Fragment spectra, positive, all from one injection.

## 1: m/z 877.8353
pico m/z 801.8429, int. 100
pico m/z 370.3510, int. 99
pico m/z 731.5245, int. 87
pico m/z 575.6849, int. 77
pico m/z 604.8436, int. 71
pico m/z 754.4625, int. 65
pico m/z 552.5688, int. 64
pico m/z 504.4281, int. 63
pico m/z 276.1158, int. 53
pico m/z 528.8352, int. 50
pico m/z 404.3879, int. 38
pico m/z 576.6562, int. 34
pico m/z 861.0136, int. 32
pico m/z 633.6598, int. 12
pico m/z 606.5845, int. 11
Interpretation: Ion formula probably C55H109N2O5+. This ion alone may not settle the call. Observed at 29.3 min.

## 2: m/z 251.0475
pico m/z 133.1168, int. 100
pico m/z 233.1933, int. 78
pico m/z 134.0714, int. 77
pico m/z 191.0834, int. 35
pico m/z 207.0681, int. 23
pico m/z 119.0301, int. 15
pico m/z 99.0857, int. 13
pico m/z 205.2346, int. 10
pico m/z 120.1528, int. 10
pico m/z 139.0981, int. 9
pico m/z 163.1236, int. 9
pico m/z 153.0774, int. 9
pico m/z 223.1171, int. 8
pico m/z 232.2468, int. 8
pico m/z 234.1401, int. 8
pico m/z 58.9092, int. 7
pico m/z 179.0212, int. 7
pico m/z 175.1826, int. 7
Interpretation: Unknown. Observed at 33.8 min.

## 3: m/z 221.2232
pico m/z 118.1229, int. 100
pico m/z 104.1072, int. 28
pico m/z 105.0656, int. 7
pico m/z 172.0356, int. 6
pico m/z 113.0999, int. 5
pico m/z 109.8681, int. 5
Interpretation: Small ions: 118.1229 C6H16NO+, 104.1072 C5H14NO+. Observed at 30.6 min.

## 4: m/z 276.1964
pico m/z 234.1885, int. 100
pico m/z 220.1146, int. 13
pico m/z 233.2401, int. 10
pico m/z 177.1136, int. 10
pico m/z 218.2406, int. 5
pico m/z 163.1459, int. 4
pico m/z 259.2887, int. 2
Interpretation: Ion formula probably C17H26NO2+. Much of the strong signal is not assigned to this ion. Observed at 32.9 min.

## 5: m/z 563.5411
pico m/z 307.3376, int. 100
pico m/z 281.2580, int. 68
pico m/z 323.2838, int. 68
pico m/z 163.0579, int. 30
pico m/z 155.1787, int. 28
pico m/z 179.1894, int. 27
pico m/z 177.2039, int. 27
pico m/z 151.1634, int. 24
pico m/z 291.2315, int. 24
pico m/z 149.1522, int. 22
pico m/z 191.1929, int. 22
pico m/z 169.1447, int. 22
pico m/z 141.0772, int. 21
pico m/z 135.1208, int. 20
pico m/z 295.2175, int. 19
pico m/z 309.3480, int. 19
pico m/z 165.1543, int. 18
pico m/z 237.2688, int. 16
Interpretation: Ion formula probably C37H71O3+. Observed at 29.4 min.

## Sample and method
Sample origin: Homo sapiens
MS platform: LTQ Orbitrap Velos
Material: cells
Treatment: mock infection
Strain: HEK293T-ACE2
Project: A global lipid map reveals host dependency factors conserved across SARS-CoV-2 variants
